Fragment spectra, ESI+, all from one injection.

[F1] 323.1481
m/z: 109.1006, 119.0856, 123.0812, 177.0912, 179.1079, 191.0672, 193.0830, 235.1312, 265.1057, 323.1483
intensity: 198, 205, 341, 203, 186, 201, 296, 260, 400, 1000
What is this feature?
Best ion formula, uncertain: C15H24NaO6+. The call may need more than this one scan. (p = 0.61). Retention 608 s.
Peak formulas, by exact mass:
323.1483 C15H24NaO6+ (precursor)
193.0830 C9H14NaO3+ (C6H10O3 lost)
191.0672 C9H12NaO3+ (C6H12O3 lost)
179.1079 C11H15O2+ (C4H9NaO4 lost)
177.0912 C11H13O2+ (C4H11NaO4 lost)
123.0812 C8H11O+
119.0856 C9H11+
109.1006 C8H13+

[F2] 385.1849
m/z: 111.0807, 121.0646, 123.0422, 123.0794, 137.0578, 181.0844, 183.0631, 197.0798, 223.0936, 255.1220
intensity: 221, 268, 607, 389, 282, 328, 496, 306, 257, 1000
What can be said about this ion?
Formula: undetermined. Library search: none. Retention 616 s.

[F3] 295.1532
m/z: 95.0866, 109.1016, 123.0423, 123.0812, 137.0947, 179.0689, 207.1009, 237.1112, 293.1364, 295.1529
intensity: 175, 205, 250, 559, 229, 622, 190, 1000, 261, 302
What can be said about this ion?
Best ion formula, uncertain: C16H23O5+. The call may need more than this one scan. (p = 0.64). Retention 617 s.
Peak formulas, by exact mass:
295.1529 C16H23O5+ (precursor)
237.1112 C13H17O4+ (C3H6O lost)
207.1009 C12H15O3+ (C4H8O2 lost)
179.0689 C10H11O3+ (C6H12O2 lost)
137.0947 C9H13O+ (C7H10O4 lost)
123.0812 C8H11O+ (C8H12O4 lost)
109.1016 C8H13+ (C8H10O5 lost)
95.0866 C7H11+

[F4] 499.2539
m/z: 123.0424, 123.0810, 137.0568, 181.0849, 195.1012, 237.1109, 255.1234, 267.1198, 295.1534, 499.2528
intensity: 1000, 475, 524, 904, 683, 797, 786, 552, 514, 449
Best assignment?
Formula: undetermined. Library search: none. Retention 625 s.

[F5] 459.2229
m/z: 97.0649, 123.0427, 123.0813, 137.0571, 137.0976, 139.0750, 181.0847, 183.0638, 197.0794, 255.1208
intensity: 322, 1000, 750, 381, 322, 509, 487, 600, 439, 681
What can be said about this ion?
Best ion formula, uncertain: C20H36NaO10+. This ion alone may not settle the call. (p = 0.67). Retention 627 s.
Peak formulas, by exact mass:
139.0750 C8H11O2+
137.0976 C9H13O+
137.0571 C6H10NaO2+
123.0813 C8H11O+
97.0649 C6H9O+

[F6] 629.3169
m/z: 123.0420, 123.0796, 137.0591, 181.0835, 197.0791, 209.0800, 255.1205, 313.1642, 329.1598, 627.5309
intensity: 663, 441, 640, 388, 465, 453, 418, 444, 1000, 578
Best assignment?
Formula: undetermined. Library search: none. Retention 642 s.

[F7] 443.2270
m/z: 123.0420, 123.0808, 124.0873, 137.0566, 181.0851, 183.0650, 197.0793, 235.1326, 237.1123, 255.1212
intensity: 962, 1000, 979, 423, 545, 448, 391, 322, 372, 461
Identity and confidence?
Best ion formula, uncertain: C20H36NaO9+. A better scan would help confirm this. (p = 0.70). Retention 642 s.
Peak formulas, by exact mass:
237.1123 C13H17O4+
183.0650 C9H11O4+
137.0566 C6H10NaO2+
123.0808 C8H11O+
123.0420 C5H8NaO2+

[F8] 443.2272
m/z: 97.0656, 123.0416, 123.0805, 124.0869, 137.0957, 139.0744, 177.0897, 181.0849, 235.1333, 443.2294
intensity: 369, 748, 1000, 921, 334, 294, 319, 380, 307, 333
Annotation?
Best ion formula, uncertain: C20H36NaO9+. A better scan would help confirm this. (p = 0.67). Retention 644 s.
Peak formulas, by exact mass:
443.2294 C20H36NaO9+ (precursor)
235.1333 C14H19O3+
137.0957 C9H13O+
123.0805 C8H11O+
123.0416 C5H8NaO2+
97.0656 C6H9O+

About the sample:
Sample origin: Homo sapiens
MS platform: maXis
Sample: method: C18 RP-UHPLC, positive ESI, Bruker maXis Impact HD; extract: 90% ethanol, resuspended in 50% methanol; material: feces (swab extract)
Project: feeding study
